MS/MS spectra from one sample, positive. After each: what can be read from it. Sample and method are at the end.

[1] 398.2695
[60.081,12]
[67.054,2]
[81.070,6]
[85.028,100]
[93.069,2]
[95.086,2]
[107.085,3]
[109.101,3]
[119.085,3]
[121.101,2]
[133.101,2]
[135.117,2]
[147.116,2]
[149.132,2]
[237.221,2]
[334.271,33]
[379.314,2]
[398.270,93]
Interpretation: Small ions: 85.028 C4H5O2+, 81.070 C6H9+, 60.081 C3H10N+. tR 6.3 min.

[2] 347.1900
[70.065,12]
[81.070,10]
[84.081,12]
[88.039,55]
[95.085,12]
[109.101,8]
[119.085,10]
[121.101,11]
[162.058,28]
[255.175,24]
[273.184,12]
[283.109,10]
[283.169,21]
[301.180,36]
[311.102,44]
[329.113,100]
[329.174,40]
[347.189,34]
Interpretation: Small ions: 121.101 C9H13+, 119.085 C9H11+, 109.101 C8H13+, 95.085 C7H11+, 88.039 C3H6NO2+, 84.081 C5H10N+, 81.070 C6H9+, 70.065 C4H8N+. tR 3.1 min.

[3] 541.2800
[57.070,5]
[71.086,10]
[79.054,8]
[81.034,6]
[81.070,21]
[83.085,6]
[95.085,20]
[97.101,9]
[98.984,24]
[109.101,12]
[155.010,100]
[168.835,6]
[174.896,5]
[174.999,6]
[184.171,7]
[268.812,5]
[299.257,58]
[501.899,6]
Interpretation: Candidate ion formulas, none certain: C26H46NaO8S+, score 0.11. Small ions: 109.101 C8H13+, 97.101 C7H13+, 95.085 C7H11+, 83.085 C6H11+, 81.070 C6H9+, 81.034 C5H5O+, 79.054 C6H7+, 71.086 C5H11+, 57.070 C4H9+. tR 5.7 min.

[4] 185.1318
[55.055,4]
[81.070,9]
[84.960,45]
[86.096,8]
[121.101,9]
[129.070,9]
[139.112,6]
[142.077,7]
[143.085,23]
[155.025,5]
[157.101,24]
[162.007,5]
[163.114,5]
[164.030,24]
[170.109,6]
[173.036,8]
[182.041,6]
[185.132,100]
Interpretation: Precursor loses C2H4 to 157.101, C3H6 to 143.085, C4H8 to 129.070. Small ions: 157.101 C12H13+, 143.085 C11H11+, 129.070 C10H9+, 121.101 C9H13+, 81.070 C6H9+, 55.055 C4H7+. tR 3.9 min.

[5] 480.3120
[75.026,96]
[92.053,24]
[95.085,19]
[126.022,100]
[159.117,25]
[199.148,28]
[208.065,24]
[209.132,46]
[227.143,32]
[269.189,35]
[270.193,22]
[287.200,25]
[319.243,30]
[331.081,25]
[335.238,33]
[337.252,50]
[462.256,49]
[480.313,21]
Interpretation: Ion C27H46NO4S+, likely [M+H]+ of C27H45NO4S; structure open. Likely class: Steroids and steroid derivatives. tR 4.8 min.
Peaks: 75.026: C3H7S+; 92.053: C3H10NS+; 95.085: C7H11+; 126.022: C2H8NO3S+; 159.117: C12H15+; 199.148: C15H19+; 209.132: C16H17+; 227.143: C16H19O+; 269.189: C19H25O+; 287.200: C19H27O2+; 335.238: C24H31O+; 337.252: C24H33O+; 480.313: C27H46NO4S+ precursor
Possible structures for C27H45NO4S [M+H]+ (probability): CSCCNC(=O)CCC(C)C1CCC2C3C(O)CC4CC(O)CCC4(C)C3CC(=O)C12C (in silico), p=0.22; none of these, p=0.78

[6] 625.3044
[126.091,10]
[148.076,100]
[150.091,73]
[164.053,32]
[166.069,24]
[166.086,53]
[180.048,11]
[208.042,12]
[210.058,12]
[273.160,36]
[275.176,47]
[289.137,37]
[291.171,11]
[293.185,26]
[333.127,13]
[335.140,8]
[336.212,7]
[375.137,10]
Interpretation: Ion C33H45N4O6S+, likely [M+H]+ of C33H44N4O6S; structure open. tR 4.6 min.
Peaks: 126.091: C7H12NO+; 148.076: C9H10NO+; 150.091: C9H12NO+; 164.053: C9H10NS+; 166.069: C9H12NS+; 166.086: C9H12NO2+; 180.048: C9H10NOS+; 208.042: C10H10NO2S+; 210.058: C10H12NO2S+; 273.160: C16H21N2O2+; 275.176: C16H23N2O2+; 289.137: C16H21N2OS+; 293.185: C16H25N2O3+; 335.140: C20H19N2O3+; 336.212: C14H30N3O6+; 375.137: C19H23N2O4S+

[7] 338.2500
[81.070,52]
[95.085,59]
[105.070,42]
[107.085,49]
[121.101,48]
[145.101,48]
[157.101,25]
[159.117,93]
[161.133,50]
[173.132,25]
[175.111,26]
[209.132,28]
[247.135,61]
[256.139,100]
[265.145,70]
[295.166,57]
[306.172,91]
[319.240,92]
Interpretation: Small ions: 161.133 C12H17+, 159.117 C12H15+, 121.101 C9H13+, 107.085 C8H11+, 105.070 C8H9+, 95.085 C7H11+, 81.070 C6H9+. tR 5.3 min.

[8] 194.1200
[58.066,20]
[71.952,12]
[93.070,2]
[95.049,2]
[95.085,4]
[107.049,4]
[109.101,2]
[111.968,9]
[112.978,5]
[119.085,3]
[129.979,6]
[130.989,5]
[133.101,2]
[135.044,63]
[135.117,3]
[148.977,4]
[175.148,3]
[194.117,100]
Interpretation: Ion C11H16NO2+, likely [M+H]+ of C11H15NO2; structure open. tR 6.0 min.
Peaks: 58.066: C3H8N+; 95.085: C7H11+; 107.049: C7H7O+; 119.085: C9H11+; 135.044: C8H7O2+; 135.117: C10H15+; 194.117: C11H16NO2+ precursor

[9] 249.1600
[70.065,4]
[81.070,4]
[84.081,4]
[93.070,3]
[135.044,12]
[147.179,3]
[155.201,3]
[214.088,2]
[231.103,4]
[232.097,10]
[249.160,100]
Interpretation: Small ions: 93.070 C7H9+, 84.081 C5H10N+, 81.070 C6H9+, 70.065 C4H8N+. tR 2.3 min.

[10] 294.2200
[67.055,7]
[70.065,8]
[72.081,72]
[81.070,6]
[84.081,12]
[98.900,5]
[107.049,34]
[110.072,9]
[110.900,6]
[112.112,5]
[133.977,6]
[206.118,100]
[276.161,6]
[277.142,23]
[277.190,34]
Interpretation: Small ions: 112.112 C7H14N+, 84.081 C5H10N+, 81.070 C6H9+, 72.081 C4H10N+, 70.065 C4H8N+, 67.055 C5H7+. tR 2.8 min.

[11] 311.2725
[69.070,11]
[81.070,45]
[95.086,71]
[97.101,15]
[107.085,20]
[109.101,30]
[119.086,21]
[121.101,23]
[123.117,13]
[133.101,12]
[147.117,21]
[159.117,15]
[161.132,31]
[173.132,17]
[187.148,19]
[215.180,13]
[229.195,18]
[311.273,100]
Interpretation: Candidate ion formulas, none certain: C23H35+, score 0.87. If C23H35+: assigned ions: 229.195 C17H25+, 215.180 C16H23+, 187.148 C14H19+, 173.132 C13H17+, 161.132 C12H17+, 159.117 C12H15+, 147.117 C11H15+, 133.101 C10H13+, 123.117 C9H15+, 121.101 C9H13+, 119.086 C9H11+, 109.101 C8H13+, 107.085 C8H11+, 97.101 C7H13+, 95.086 C7H11+, 81.070 C6H9+, 69.070 C5H9+. tR 6.4 min.

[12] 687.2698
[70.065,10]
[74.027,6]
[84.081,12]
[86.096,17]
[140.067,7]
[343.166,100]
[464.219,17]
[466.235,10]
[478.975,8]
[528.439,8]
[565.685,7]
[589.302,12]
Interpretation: Small ions: 86.096 C5H12N+, 84.081 C5H10N+, 70.065 C4H8N+. tR 3.2 min.

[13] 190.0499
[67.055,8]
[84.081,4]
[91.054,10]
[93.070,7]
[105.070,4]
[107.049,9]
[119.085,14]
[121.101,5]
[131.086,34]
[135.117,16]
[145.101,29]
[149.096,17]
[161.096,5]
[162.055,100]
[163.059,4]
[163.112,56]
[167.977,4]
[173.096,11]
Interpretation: Ion C10H8NO3+, likely [M+H]+ of C10H7NO3; structure open. Much of the strong signal is not assigned to this ion. tR 2.8 min.

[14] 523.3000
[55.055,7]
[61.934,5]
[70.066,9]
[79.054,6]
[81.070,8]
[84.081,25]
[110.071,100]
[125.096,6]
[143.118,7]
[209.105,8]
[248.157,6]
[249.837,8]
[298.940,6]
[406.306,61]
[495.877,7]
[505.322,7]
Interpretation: Small ions: 143.118 C7H15N2O+, 125.096 C8H13O+, 110.071 C5H8N3+, 84.081 C5H10N+, 81.070 C6H9+, 79.054 C6H7+, 70.066 C4H8N+. tR 4.0 min.

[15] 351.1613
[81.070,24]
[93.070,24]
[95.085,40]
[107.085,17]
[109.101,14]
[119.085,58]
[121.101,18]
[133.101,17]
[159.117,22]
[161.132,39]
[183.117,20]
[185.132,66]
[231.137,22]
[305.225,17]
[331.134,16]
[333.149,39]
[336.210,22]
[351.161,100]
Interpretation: Ion formula probably C19H27O4S+. tR 6.1 min.
Peaks: 81.070: C6H9+; 93.070: C7H9+; 95.085: C7H11+; 107.085: C8H11+; 109.101: C8H13+; 119.085: C9H11+; 121.101: C9H13+; 133.101: C10H13+; 159.117: C12H15+; 161.132: C12H17+; 183.117: C14H15+; 185.132: C14H17+; 231.137: C15H19O2+; 351.161: C19H27O4S+ precursor

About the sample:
Organism: Mus musculus
Acquired on: Q Exactive
Latitude and longitude as deposited: 42.06 N, 87.67 W
Extract: methanol-water (1:1)
Time: surgery
Treatment: MV
Material: stool
Method: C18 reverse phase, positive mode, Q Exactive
Strain: C57BL/6N
Sleep: sleep deprivation
Dataset: ONR Primary - Stool
